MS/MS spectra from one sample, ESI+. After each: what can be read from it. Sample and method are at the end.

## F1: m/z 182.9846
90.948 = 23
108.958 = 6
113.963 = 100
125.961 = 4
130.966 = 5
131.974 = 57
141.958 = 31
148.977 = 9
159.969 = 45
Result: Probably not a sample metabolite as such: iron adduct ion, FeC5H7N2O2+. Eluted at 1.4 min.

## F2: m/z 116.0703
88.076 = 100 C4H10NO+ (loss of CO)
116.070 = 49 C5H10NO2+ precursor
Result: Ion C5H10NO2+, likely [M+H]+ of C5H9NO2; structure open. Eluted at 1.4 min.

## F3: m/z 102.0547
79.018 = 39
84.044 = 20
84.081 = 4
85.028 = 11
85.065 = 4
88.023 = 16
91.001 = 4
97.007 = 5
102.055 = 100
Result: Ion C4H8NO2+, likely [M+H]+ of C4H7NO2; structure open. Eluted at 1.4 min.

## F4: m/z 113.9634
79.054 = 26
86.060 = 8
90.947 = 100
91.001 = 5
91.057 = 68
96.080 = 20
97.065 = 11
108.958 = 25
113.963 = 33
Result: No formula scored well. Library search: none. Eluted at 1.5 min.

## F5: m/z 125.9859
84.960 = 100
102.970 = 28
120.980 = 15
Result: Probably not a sample metabolite as such: calcium adduct ion, CaC3H4NO2+. Eluted at 1.5 min.

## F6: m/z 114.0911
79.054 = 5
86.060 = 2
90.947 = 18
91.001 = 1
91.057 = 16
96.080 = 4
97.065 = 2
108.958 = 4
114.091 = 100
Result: Ion formula C6H12NO+; adduct and structure open. Eluted at 1.5 min.

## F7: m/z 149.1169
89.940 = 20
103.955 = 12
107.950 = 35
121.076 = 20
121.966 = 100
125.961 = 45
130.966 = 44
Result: Reads as inorganic or metal-containing ion. Eluted at 1.5 min.

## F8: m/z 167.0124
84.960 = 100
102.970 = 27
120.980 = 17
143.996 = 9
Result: Reads as inorganic or metal-containing ion. Eluted at 1.6 min.

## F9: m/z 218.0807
172.075 = 12 C11H10NO+ (loss of CH2O2)
200.070 = 100 C12H10NO2+ (loss of H2O)
200.127 = 9
218.081 = 99 C12H12NO3+ precursor
Result: Ion C12H12NO3+, likely [M+H]+ of C12H11NO3; structure open. Eluted at 1.6 min.
Chance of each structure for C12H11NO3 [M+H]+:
Cc1ccc2c(c1)c(=O)c(C(=O)O)cn2C, p=0.28
4-hydroxy-7,8-dimethylquinoline-3-carboxylic acid, Cc1ccc2c(O)c(C(=O)O)cnc2c1C, p=0.07
2,4-dimethyl-1-oxoisoquinoline-8-carboxylic acid, Cc1cn(C)c(=O)c2c(C(=O)O)cccc12, p=0.05
none of these, p=0.60

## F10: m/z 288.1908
86.096 = 100 C5H12N+
118.086 = 8 C5H12NO2+
129.102 = 7 C6H13N2O+
171.112 = 15 C8H15N2O2+
175.107 = 14 C7H15N2O3+
Result: [M+H]+ of C13H25N3O4; a weak lead is Ile-Gly-Val, CCC(C)C(N)C(=O)NCC(=O)NC(C(=O)O)C(C)C or something close to it. Class: Polypeptides. Eluted at 1.6 min.
Chance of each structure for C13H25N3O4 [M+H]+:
Ile-Gly-Val, CCC(C)C(N)C(=O)NCC(=O)NC(C(=O)O)C(C)C, p=0.57
Leu-Gly-Val, CC(C)CC(N)C(=O)NCC(=O)NC(C(=O)O)C(C)C, p=0.06
none of these, p=0.37

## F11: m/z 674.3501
130.049 = 5 C5H8NO3+
147.076 = 24 C5H11N2O3+
227.102 = 6 C10H15N2O4+
233.128 = 14 C13H17N2O2+
244.128 = 100 C10H18N3O4+
261.122 = 6 C14H17N2O3+
504.244 = 15 C24H34N5O7+
Result: [M+H]+ of C32H47N7O9; a weak lead is CC(N)C(=O)NC(C(=O)N1CCCC1C(=O)NC(Cc1ccc(O)cc1)C(=O)N1CCCC1C(=O)NC(CCC(N)=O)C(=O)O)C(C)C or something close to it. Eluted at 1.8 min.
Chance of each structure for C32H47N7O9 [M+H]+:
CC(N)C(=O)NC(C(=O)N1CCCC1C(=O)NC(Cc1ccc(O)cc1)C(=O)N1CCCC1C(=O)NC(CCC(N)=O)C(=O)O)C(C)C, p=0.52
none of these, p=0.48

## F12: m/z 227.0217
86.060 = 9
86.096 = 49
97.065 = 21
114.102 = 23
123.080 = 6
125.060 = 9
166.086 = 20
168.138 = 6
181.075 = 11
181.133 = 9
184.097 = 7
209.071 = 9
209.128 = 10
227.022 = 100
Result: Reads as inorganic or metal-containing ion. A better scan would help confirm this. Eluted at 1.8 min.

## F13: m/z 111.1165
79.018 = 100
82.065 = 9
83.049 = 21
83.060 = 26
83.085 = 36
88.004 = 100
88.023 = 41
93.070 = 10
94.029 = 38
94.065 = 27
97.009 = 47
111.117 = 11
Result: Ion formula C8H15+; adduct and structure open. A better scan would help confirm this. Much of the strong signal is not assigned to this ion. Eluted at 1.9 min.

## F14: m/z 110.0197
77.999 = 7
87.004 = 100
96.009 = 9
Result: Probably not a sample metabolite as such: magnesium adduct ion, MgC2H4N3O+. A better scan would help confirm this. Eluted at 1.9 min.

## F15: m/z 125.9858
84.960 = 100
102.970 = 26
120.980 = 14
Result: Probably not a sample metabolite as such: calcium adduct ion, CaC3H4NO2+. Eluted at 1.9 min.

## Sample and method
Sample origin: Homo sapiens
MS platform: Q Exactive
Run details: extract: methanol-water (1:1); material: tooth powder; method: C18 reverse phase, ESI positive, Q Exactive; clinical group: no disease reported
Title: phase2 1000 teeth
Repository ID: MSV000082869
